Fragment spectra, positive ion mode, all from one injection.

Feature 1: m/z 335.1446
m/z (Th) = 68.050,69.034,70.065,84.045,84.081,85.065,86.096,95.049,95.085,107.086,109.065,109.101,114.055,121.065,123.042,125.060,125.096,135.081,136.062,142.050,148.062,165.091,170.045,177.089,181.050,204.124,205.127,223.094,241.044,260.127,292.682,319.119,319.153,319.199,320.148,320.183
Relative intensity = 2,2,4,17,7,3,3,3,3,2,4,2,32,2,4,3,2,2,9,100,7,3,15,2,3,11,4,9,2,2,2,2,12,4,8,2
ann = -,-,C4H8N+,C4H6NO+,C5H10N+,-,-,-,-,-,C7H9O+,-,C5H8NO2+,-,-,-,-,-,-,C6H8NO3+,-,-,C7H8NO4+,-,-,-,-,-,-,-,-,-,-,-,-,-
Best ion formula, uncertain: C13H23N2O8+. Eluted at 2.9 min.

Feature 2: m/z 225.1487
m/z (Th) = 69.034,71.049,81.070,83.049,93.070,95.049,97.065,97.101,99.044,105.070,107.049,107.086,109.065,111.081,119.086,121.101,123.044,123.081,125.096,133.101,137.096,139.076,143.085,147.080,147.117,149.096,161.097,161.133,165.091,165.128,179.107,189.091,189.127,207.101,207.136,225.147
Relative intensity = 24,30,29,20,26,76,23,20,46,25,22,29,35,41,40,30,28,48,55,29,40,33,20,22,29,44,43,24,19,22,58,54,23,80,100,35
ann = C4H5O+,C4H7O+,C6H9+,C5H7O+,C7H9+,C6H7O+,C6H9O+,C7H13+,C5H7O2+,C8H9+,C7H7O+,C8H11+,C7H9O+,C7H11O+,C9H11+,C9H13+,C7H7O2+,C8H11O+,C8H13O+,C10H13+ loss of C3H8O3,C9H13O+ loss of C4H8O2,C8H11O2+ loss of C5H10O,C11H11+ loss of C2H10O3,C10H11O+ loss of C3H10O2,C11H15+ loss of C2H6O3,C10H13O+ loss of C3H8O2,C11H13O+ loss of C2H8O2,C12H17+ loss of CH2O2 + H2O,C10H13O2+ loss of C3H8O,C11H17O+ loss of C2H4O2,C11H15O2+ loss of C2H6O,-,C13H17O+ loss of 2 H2O,-,-,C13H21O3+ (precursor)
Likely formula C13H20O3 ([M+H]+, ion C13H21O3+). Eluted at 2.9 min.

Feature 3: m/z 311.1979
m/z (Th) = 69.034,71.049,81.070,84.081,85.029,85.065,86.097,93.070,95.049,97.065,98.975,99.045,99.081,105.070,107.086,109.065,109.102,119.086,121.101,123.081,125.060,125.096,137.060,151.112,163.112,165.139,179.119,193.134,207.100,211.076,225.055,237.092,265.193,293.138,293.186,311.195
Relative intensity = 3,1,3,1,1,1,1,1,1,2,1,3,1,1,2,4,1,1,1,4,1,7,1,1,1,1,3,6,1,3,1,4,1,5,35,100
Small ions: 125.096 C8H13O+, 123.081 C8H11O+, 109.065 C7H9O+, 107.086 C8H11+, 99.045 C5H7O2+, 97.065 C6H9O+, 81.070 C6H9+, 69.034 C4H5O+. Eluted at 2.9 min.

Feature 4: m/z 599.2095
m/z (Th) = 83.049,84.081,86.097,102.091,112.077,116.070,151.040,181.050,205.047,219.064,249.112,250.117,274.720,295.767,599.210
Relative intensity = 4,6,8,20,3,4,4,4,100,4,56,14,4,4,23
ann = C5H7O+,-,-,-,-,-,C8H7O3+,C9H9O4+,C9H10NaO4+,C10H12NaO4+,C14H17O4+,-,-,-,C29H36NaO12+ (precursor)
Likely formula C29H36O12 ([M+Na]+, ion C29H36NaO12+). This scan alone may not settle the call. Eluted at 2.9 min.

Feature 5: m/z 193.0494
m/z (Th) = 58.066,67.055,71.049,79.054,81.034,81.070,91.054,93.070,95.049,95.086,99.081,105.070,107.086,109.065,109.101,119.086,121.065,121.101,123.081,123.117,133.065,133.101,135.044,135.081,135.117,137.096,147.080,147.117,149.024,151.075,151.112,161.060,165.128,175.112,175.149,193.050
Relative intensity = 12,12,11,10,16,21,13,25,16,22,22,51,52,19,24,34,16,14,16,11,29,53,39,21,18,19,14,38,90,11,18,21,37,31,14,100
The ion is C10H9O4+. This scan alone may not settle the call. Eluted at 2.9 min.

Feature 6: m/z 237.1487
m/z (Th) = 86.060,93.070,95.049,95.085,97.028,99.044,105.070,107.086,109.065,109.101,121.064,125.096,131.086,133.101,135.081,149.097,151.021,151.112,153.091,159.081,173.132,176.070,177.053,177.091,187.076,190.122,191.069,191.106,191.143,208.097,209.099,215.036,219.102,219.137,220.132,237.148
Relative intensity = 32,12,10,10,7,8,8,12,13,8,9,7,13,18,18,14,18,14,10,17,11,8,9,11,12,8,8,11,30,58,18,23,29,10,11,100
ann = -,C7H9+,C6H7O+,C7H11+,C5H5O2+,C5H7O2+,C8H9+,C8H11+,C7H9O+,C8H13+,C8H9O+,C8H13O+,C10H11+,C10H13+,C9H11O+,C10H13O+ loss of C4H8O2,-,C10H15O+ loss of C4H6O2,C9H13O2+ loss of C5H8O,C11H11O+ loss of C3H10O2,C13H17+ loss of CH2O2 + H2O,-,-,C11H13O2+ loss of C3H8O,-,-,-,-,C13H19O+ loss of CH2O2,-,-,-,-,C14H19O2+ loss of H2O,-,C14H21O3+ (precursor)
The ion is C14H21O3+. Eluted at 2.8 min.

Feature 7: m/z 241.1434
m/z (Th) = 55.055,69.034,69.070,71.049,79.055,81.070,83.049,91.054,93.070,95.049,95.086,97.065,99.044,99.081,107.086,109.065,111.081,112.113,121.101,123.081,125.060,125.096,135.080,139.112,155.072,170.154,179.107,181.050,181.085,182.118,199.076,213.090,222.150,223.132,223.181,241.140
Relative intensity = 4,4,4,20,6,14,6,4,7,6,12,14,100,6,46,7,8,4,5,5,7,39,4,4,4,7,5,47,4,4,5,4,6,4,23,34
ann = C4H7+,C4H5O+,-,C4H7O+,C6H7+,C6H9+,C5H7O+,C7H7+,C7H9+,C6H7O+,C7H11+,C6H9O+,C5H7O2+,C6H11O+,C8H11+,C7H9O+,C7H11O+,-,C9H13+,C8H11O+,C7H9O2+,C8H13O+,C9H11O+,C9H15O+,-,-,C11H15O2+ loss of C2H6O2,-,C10H13O3+ loss of C3H8O,-,-,-,-,-,-,-
Likely formula C13H20O4 ([M+H]+, ion C13H21O4+). Eluted at 2.8 min.
Chance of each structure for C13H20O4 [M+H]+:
- 6,6-dimethylundecane-2,5,7,10-tetrone, CC(=O)CCC(=O)C(C)(C)C(=O)CCC(C)=O (in silico) (0.09)
- tridecane-2,5,9,12-tetrone, CC(=O)CCC(=O)CCCC(=O)CCC(C)=O (0.05)
- tridecane-2,5,8,12-tetrone, CC(=O)CCCC(=O)CCC(=O)CCC(C)=O (0.03)
- other (0.83)

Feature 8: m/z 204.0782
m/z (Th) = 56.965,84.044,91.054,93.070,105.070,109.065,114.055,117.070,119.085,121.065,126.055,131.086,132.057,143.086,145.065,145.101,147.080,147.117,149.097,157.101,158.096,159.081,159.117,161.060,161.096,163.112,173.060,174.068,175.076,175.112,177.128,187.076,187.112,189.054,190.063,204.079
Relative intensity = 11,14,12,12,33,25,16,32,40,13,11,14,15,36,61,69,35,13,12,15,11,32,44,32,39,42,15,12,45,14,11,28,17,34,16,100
Neutral losses: CH2O to 174.068. Small ions: 149.097 C10H13O+, 143.086 C11H11+, 131.086 C10H11+, 121.065 C8H9O+, 114.055 C5H8NO2+, 109.065 C7H9O+, 105.070 C8H9+, 93.070 C7H9+, 91.054 C7H7+, 84.044 C4H6NO+. Commonly read as 91.054 (benzyl or tropylium), 84.044 (glutamate or glutamine fragment), though other structures fit. Eluted at 2.8 min.

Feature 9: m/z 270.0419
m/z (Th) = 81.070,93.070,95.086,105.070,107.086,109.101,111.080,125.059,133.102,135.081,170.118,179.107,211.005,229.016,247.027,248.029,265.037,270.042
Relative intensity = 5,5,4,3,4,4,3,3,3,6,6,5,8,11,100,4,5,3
Small ions: 135.081 C9H11O+, 93.070 C7H9+. Eluted at 2.7 min.

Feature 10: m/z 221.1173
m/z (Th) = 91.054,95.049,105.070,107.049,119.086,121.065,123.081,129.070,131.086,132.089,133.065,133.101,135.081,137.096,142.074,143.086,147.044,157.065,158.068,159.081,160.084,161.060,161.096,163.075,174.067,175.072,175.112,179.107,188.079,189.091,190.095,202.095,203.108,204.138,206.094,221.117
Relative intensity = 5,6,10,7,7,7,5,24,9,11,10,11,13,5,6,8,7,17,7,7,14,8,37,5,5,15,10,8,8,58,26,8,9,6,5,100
ann = C7H7+,C6H7O+,C8H9+,C7H7O+,C9H11+,C8H9O+,C8H11O+ loss of C5H6O2,C10H9+ loss of C3H8O3,C10H11+ loss of C3H6O3,-,C9H9O+ loss of C4H8O2,C10H13+ loss of C3H4O3,C9H11O+ loss of C4H6O2,C9H13O+ loss of C4H4O2,-,C11H11+ loss of C2H6O3,C9H7O2+ loss of C4H10O,C11H9O+ loss of C2H8O2,-,C11H11O+ loss of C2H6O2,-,C10H9O2+ loss of C3H8O,C11H13O+ loss of C2H4O2,C10H11O2+ loss of C3H6O,-,-,C12H15O+ loss of CH2O2,C11H15O2+ loss of C2H2O,-,C12H13O2+ loss of CH4O,-,-,-,-,-,C13H17O3+ (precursor)
Likely formula C13H16O3 ([M+H]+, ion C13H17O3+). Eluted at 2.8 min.

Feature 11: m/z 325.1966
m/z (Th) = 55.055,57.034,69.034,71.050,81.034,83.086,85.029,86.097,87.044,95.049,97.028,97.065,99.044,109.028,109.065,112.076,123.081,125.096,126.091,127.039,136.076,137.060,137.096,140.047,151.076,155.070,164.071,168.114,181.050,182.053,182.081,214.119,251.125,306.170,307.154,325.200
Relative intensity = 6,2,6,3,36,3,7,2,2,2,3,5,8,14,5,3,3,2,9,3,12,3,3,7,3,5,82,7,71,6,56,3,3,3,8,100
Small ions: 168.114 C8H14N3O+, 109.065 C7H9O+, 109.028 C6H5O2+, 99.044 C5H7O2+, 97.065 C6H9O+, 85.029 C4H5O2+, 81.034 C5H5O+, 69.034 C4H5O+, 55.055 C4H7+. Eluted at 2.8 min.

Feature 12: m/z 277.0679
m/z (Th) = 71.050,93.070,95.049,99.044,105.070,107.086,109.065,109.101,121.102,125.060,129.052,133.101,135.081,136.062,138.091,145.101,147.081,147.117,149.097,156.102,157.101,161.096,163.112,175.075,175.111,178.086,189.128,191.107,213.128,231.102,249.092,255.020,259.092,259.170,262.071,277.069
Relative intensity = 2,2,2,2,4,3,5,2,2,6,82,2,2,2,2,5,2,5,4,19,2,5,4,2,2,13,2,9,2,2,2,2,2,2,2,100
ann = -,-,-,-,C8H9+,-,C7H9O+,-,-,C7H9O2+,C4H10NaO3+,-,-,-,-,-,-,-,C10H13O+,-,-,-,-,-,-,-,-,-,-,-,-,-,-,-,-,C12H14NaO6+ (precursor)
Tentatively 2-[2-(2-hydroxyethoxy)ethoxycarbonyl]benzoic acid, O=C(O)c1ccccc1C(=O)OCCOCCO (C12H14O6, [M+Na]+). Class: Benzene and substituted derivatives. This scan alone may not settle the call. Eluted at 2.7 min.
Chance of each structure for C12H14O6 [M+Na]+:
- 2-[2-(2-hydroxyethoxy)ethoxycarbonyl]benzoic acid, O=C(O)c1ccccc1C(=O)OCCOCCO (0.50)
- other (0.50)

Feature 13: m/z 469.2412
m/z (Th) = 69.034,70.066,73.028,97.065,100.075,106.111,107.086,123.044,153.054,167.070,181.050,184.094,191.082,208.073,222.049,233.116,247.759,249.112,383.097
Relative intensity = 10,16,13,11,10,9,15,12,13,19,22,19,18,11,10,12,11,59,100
Small ions: 123.044 C7H7O2+, 107.086 C8H11+, 97.065 C6H9O+, 73.028 C3H5O2+, 70.066 C4H8N+, 69.034 C4H5O+. Commonly read as 70.066 (proline immonium), though other structures fit. Eluted at 2.9 min.

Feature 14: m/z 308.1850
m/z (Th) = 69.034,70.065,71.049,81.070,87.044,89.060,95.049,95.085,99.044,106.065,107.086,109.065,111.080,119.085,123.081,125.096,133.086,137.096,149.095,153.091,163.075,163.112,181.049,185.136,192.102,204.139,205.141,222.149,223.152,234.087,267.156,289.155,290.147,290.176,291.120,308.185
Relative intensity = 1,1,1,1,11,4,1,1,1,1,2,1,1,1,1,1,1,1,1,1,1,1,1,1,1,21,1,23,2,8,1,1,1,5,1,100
ann = -,-,C4H7O+,-,C4H7O2+,-,-,C7H11+,C5H7O2+,-,C8H11+,-,-,-,-,-,-,-,-,-,-,-,C9H9O4+,-,-,C13H18NO+,-,C13H20NO2+ loss of C4H6O2,-,-,-,-,-,C17H24NO3+ loss of H2O,-,C17H26NO4+ (precursor)
Best ion formula, uncertain: C17H26NO4+. This scan alone may not settle the call. Eluted at 2.7 min.

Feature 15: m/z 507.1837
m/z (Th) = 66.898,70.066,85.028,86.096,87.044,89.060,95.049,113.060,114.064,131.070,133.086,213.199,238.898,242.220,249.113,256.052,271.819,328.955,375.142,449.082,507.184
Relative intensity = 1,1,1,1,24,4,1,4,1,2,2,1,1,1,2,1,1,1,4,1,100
Neutral losses: C5H8O4 to 375.142. Small ions: 133.086 C6H13O3+, 131.070 C6H11O3+, 113.060 C6H9O2+, 89.060 C4H9O2+, 87.044 C4H7O2+. Commonly read as 89.060 (polyethylene glycol unit), though other structures fit. Eluted at 2.8 min.

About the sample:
Organism or sample type: Homo sapiens
MS platform: Q Exactive
Sample: swab type: S2; extract: 50% methanol; method: C18 RP-UHPLC Q Exactive positive; material: feces
Title: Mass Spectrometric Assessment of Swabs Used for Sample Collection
